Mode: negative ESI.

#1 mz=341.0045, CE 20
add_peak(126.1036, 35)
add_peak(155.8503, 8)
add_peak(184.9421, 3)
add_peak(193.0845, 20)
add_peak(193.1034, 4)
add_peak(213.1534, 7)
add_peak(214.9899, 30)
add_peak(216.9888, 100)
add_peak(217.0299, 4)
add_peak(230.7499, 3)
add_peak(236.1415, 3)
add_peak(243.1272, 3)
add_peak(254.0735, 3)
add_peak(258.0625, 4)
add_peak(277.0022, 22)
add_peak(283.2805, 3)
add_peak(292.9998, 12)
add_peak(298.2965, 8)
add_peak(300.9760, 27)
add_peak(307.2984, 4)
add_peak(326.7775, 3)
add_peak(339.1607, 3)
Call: Precursor loses CH4S to 292.9998. Retention time: 1705 s.

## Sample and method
Mass spectrometer: Agilent 6560 Ion Mobility
This injection: method: negative mode, DDA, reversed phase lipidomics; run type: pooled QC; material: Kidney; chromatography: Reversed phase; Thermo Hypersil GOLD aQ (100 x 2.1mm,1.9um)
Study: Hypertonic stress promotes intracellular lipid accumulation via glutamine anaplerosis
Repository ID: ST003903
